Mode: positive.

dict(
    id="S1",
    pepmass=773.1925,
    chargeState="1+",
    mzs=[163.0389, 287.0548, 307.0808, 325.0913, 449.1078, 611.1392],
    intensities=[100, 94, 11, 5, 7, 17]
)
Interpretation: [M+H]+ of C36H36O19; a weak lead is O=C(C=Cc1ccc(O)c(O)c1)OCC1OC(Oc2c(-c3ccc(O)cc3)oc3cc(OC4OC(CO)C(O)C(O)C4O)cc(O)c3c2=O)C(O)C(O)C1O or something close to it. RT 262 s.
Fragment ions: m/z 611.1392 C30H27O14+; m/z 449.1078 C21H21O11+; m/z 325.0913 C15H17O8+; m/z 307.0808 C15H15O7+; m/z 287.0548 C15H11O6+; m/z 163.0389 C9H7O3+
Structure candidates for C36H36O19 [M+H]+, most likely first: O=C(C=Cc1ccc(O)c(O)c1)OCC1OC(Oc2c(-c3ccc(O)cc3)oc3cc(OC4OC(CO)C(O)C(O)C4O)cc(O)c3c2=O)C(O)C(O)C1O 0.09; O=C(C=Cc1ccc(O)c(O)c1)OCC1OC(Oc2cc(O)c3c(=O)c(OC4OC(CO)C(O)C(O)C4O)c(-c4ccc(O)cc4)oc3c2)C(O)C(O)C1O (in silico) 0.03; not listed 0.88

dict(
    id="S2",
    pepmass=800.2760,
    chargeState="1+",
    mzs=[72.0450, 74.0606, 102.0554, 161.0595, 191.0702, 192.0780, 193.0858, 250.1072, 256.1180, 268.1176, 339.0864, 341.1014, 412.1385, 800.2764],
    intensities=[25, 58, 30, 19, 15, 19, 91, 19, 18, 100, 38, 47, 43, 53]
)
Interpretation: Low-mass fragments fit 102.0554 C4H8NO2+, 74.0606 C3H8NO+, 72.0450 C3H6NO+. Formula: undetermined. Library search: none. RT 269 s.

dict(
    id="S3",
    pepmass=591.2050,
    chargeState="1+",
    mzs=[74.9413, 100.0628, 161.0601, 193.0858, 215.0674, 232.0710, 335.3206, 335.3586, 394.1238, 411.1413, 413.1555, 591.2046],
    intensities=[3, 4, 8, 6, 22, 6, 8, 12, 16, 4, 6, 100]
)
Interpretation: [M+Na]+ of C27H36O13; a weak lead is COc1cc(C(O)C(CO)Oc2c(OC)cc(C=CCOC3OC(CO)C(O)C(O)C3O)cc2OC)ccc1O or something close to it. RT 256 s.
Fragment ions: m/z 591.2046 C27H36NaO13+ (precursor); m/z 413.1555 C21H26NaO7+; m/z 411.1413 C21H24NaO7+; m/z 394.1238 C17H23NaO9+•; m/z 232.0710 C11H13NaO4+•; m/z 215.0674 C11H12NaO3+; m/z 193.0858 C11H13O3+; m/z 161.0601 C10H9O2+
Structure candidates for C27H36O13 [M+Na]+, most likely first: COc1cc(C(O)C(CO)Oc2c(OC)cc(C=CCOC3OC(CO)C(O)C(O)C3O)cc2OC)ccc1O 0.32; not listed 0.68

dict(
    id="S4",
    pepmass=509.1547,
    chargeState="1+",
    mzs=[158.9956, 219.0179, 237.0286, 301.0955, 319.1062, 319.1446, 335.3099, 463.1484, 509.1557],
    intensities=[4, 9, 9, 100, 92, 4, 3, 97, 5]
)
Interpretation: Losses from the precursor: CH2O2 to 463.1484. Formula candidates: C26H25N2O9+ 0.56. If right, neutral C26H24N2O9, [M+H]+. Under C26H25N2O9+: fragment formulas: 463.1484 C25H23N2O7+, 319.1062 C19H15N2O3+. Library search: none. RT 261 s.

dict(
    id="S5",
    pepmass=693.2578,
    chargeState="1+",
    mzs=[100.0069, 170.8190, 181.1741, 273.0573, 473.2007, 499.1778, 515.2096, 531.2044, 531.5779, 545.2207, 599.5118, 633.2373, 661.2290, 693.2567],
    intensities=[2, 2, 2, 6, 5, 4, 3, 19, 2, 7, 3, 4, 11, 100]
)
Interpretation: Losses from the precursor: C2H4O2 to 633.2373, C6H10O5 to 531.2044. Formula: undetermined. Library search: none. RT 264 s.

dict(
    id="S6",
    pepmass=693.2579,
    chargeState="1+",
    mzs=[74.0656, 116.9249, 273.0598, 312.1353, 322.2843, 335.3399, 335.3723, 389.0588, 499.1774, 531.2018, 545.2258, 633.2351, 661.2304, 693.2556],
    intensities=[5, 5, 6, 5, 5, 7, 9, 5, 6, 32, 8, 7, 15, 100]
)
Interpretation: Losses from the precursor: CH4O to 661.2304, C2H4O2 to 633.2351. Formula: undetermined. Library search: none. RT 269 s.

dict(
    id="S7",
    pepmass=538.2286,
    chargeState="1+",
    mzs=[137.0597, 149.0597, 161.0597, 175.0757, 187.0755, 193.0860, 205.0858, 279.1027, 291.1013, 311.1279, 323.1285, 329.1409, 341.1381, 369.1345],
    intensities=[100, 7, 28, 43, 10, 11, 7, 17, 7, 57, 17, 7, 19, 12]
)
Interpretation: [M+NH4]+ of C26H32O11; a weak lead is COc1cc(C2Oc3c(OC)cc(C=CCO)cc3C2COC2OC(CO)C(O)C(O)C2O)ccc1O or something close to it. RT 265 s.
Fragment ions: m/z 341.1381 C20H21O5+; m/z 311.1279 C19H19O4+; m/z 291.1013 C19H15O3+; m/z 279.1027 C18H15O3+; m/z 205.0858 C12H13O3+; m/z 193.0860 C11H13O3+; m/z 187.0755 C12H11O2+; m/z 175.0757 C11H11O2+; m/z 161.0597 C10H9O2+; m/z 149.0597 C9H9O2+; m/z 137.0597 C8H9O2+
Structure candidates for C26H32O11 [M+NH4]+, most likely first: Dehydrodiconiferyl alcohol 4-O-beta-D-glucopyranoside, COc1cc(C2Oc3c(OC)cc(C=CCO)cc3C2CO)ccc1OC1OC(CO)C(O)C(O)C1O 0.30; COc1cc(C2Oc3c(OC)cc(C=CCO)cc3C2COC2OC(CO)C(O)C(O)C2O)ccc1O 0.05; COc1cc(C2Oc3c(OC)cc(C=CCOC4OC(CO)C(O)C(O)C4O)cc3C2CO)ccc1O 0.05; not listed 0.60

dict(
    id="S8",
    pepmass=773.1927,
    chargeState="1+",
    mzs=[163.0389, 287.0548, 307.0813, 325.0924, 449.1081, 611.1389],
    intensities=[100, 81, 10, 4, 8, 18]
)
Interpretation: [M+H]+ of C36H36O19; a weak lead is O=C(C=Cc1ccc(O)c(O)c1)OCC1OC(Oc2c(-c3ccc(O)cc3)oc3cc(OC4OC(CO)C(O)C(O)C4O)cc(O)c3c2=O)C(O)C(O)C1O or something close to it. RT 260 s.
Fragment ions: m/z 611.1389 C30H27O14+; m/z 449.1081 C21H21O11+; m/z 325.0924 C15H17O8+; m/z 307.0813 C15H15O7+; m/z 287.0548 C15H11O6+; m/z 163.0389 C9H7O3+
Structure candidates for C36H36O19 [M+H]+, most likely first: O=C(C=Cc1ccc(O)c(O)c1)OCC1OC(Oc2c(-c3ccc(O)cc3)oc3cc(OC4OC(CO)C(O)C(O)C4O)cc(O)c3c2=O)C(O)C(O)C1O 0.09; O=C(C=Cc1ccc(O)c(O)c1)OCC1OC(Oc2cc(O)c3c(=O)c(OC4OC(CO)C(O)C(O)C4O)c(-c4ccc(O)cc4)oc3c2)C(O)C(O)C1O (in silico) 0.03; not listed 0.88

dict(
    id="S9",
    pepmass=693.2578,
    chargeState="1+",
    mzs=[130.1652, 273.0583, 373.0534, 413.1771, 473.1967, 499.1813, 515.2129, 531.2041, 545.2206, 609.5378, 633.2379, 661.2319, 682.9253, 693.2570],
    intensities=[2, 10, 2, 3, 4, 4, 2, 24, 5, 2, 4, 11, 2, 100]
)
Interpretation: Losses from the precursor: CH4O to 661.2319, C2H4O2 to 633.2379, C6H10O5 to 531.2041. Formula: undetermined. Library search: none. RT 262 s.

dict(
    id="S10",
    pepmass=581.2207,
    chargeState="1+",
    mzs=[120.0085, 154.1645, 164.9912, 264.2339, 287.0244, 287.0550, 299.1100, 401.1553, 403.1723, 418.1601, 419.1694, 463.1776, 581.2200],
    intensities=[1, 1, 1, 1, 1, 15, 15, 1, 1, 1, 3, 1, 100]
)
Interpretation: Best ion formula, uncertain: C26H38NaO13+. RT 270 s.
Fragment ions: m/z 581.2200 C26H38NaO13+ (precursor); m/z 463.1776 C18H32NaO12+; m/z 403.1723 C20H28NaO7+; m/z 401.1553 C20H26NaO7+; m/z 299.1100 C12H20NaO7+; m/z 287.0550 C15H11O6+; m/z 287.0244 C7H11O12+

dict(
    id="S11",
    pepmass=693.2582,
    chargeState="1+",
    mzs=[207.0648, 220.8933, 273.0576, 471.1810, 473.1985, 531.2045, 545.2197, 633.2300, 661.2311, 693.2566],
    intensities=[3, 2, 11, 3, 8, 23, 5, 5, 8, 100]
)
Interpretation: Best ion formula, uncertain: C32H44NaO15+. What was isolated is the M+2 isotope of that ion. RT 260 s.

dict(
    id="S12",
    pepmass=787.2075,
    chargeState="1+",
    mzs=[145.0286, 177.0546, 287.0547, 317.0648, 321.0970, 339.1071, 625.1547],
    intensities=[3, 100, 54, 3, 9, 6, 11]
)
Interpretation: [M+H]+ of C37H38O19; a weak lead is COc1cc(C=CC(=O)OCC2OC(Oc3c(-c4ccc(O)cc4)oc4cc(OC5OC(CO)C(O)C(O)C5O)cc(O)c4c3=O)C(O)C(O)C2O)ccc1O or something close to it. RT 265 s.
Fragment ions: m/z 625.1547 C31H29O14+; m/z 339.1071 C16H19O8+; m/z 321.0970 C16H17O7+; m/z 287.0547 C15H11O6+; m/z 177.0546 C10H9O3+
Structure candidates for C37H38O19 [M+H]+, most likely first: COc1cc(C=CC(=O)OCC2OC(OC3C(Oc4c(-c5ccc(O)cc5)oc5cc(O)cc(O)c5c4=O)OC(CO)C(O)C3O)C(O)C(O)C2O)ccc1O 0.09; COc1cc(C=CC(=O)OCC2OC(Oc3c(-c4ccc(O)cc4)oc4cc(OC5OC(CO)C(O)C(O)C5O)cc(O)c4c3=O)C(O)C(O)C2O)ccc1O 0.05; COc1cc(C=CC(=O)OC2C(Oc3cc(O)c4c(=O)c(OC5OC(CO)C(O)C(O)C5O)c(-c5ccc(O)cc5)oc4c3)OC(CO)C(O)C2O)ccc1O 0.05; Allivictoside F, COc1cc(C=CC(=O)OC2C(Oc3c(-c4ccc(O)cc4)oc4cc(OC5OC(CO)C(O)C(O)C5O)cc(O)c4c3=O)OC(CO)C(O)C2O)ccc1O 0.04; not listed 0.77

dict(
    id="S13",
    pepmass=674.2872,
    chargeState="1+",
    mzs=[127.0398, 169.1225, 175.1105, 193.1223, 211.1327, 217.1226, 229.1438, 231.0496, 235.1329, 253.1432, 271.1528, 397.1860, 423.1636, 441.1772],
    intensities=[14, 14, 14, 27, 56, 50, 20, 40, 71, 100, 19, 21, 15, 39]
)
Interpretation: Low-mass fragments fit 169.1225 C10H17O2+, 127.0398 C6H7O3+. Formula: undetermined. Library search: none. RT 255 s.

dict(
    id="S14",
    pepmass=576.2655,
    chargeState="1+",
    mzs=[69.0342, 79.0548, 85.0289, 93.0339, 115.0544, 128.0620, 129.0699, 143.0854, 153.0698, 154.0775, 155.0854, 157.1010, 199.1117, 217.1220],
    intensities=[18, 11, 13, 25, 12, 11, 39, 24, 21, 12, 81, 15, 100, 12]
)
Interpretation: [M+NH4]+ of C26H38O13; a weak lead is OCCCCC(C=CC#CC#CC=CCOC1OC(CO)C(O)C(O)C1O)OC1OC(CO)C(O)C(O)C1O or something close to it. RT 270 s.
Fragment ions: m/z 217.1220 C14H17O2+; m/z 199.1117 C14H15O+; m/z 157.1010 C12H13+; m/z 155.0854 C12H11+; m/z 154.0775 C12H10+•; m/z 153.0698 C12H9+; m/z 143.0854 C11H11+; m/z 129.0699 C10H9+; m/z 128.0620 C10H8+•; m/z 115.0544 C9H7+; m/z 93.0339 C6H5O+; m/z 85.0289 C4H5O2+; m/z 79.0548 C6H7+; m/z 69.0342 C4H5O+
Structure candidates for C26H38O13 [M+NH4]+, most likely first: OCC=CC#CC#CC=CC(CCCCO)OC1OC(CO)C(O)C(O)C1OC1OC(CO)C(O)C(O)C1O 0.10; CC=CC#CC#CC(O)C(C=CCCCO)OC1OC(COC2OC(CO)C(O)C(O)C2O)C(O)C(O)C1O 0.07; OCCCCC(C=CC#CC#CC=CCOC1OC(CO)C(O)C(O)C1O)OC1OC(CO)C(O)C(O)C1O 0.04; not listed 0.79

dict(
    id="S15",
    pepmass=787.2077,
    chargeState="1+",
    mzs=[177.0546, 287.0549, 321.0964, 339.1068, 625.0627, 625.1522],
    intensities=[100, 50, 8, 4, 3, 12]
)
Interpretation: [M+H]+ of C37H38O19; a weak lead is COc1cc(C=CC(=O)OCC2OC(Oc3c(-c4ccc(O)cc4)oc4cc(OC5OC(CO)C(O)C(O)C5O)cc(O)c4c3=O)C(O)C(O)C2O)ccc1O or something close to it. RT 266 s.
Fragment ions: m/z 625.1522 C31H29O14+; m/z 321.0964 C16H17O7+; m/z 287.0549 C15H11O6+; m/z 177.0546 C10H9O3+
Structure candidates for C37H38O19 [M+H]+, most likely first: COc1cc(C=CC(=O)OCC2OC(OC3C(Oc4c(-c5ccc(O)cc5)oc5cc(O)cc(O)c5c4=O)OC(CO)C(O)C3O)C(O)C(O)C2O)ccc1O 0.09; COc1cc(C=CC(=O)OCC2OC(Oc3c(-c4ccc(O)cc4)oc4cc(OC5OC(CO)C(O)C(O)C5O)cc(O)c4c3=O)C(O)C(O)C2O)ccc1O 0.05; COc1cc(C=CC(=O)OC2C(Oc3cc(O)c4c(=O)c(OC5OC(CO)C(O)C(O)C5O)c(-c5ccc(O)cc5)oc4c3)OC(CO)C(O)C2O)ccc1O 0.05; Allivictoside F, COc1cc(C=CC(=O)OC2C(Oc3c(-c4ccc(O)cc4)oc4cc(OC5OC(CO)C(O)C(O)C5O)cc(O)c4c3=O)OC(CO)C(O)C2O)ccc1O 0.04; not listed 0.77

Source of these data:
Sample origin: Platycodon grandiflorus
Mass spectrometer: Orbitrap Fusion
Setting: botanical garden, adult live plants
Material: flower
Dataset: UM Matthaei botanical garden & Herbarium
Keywords: Plant peptides
MassIVE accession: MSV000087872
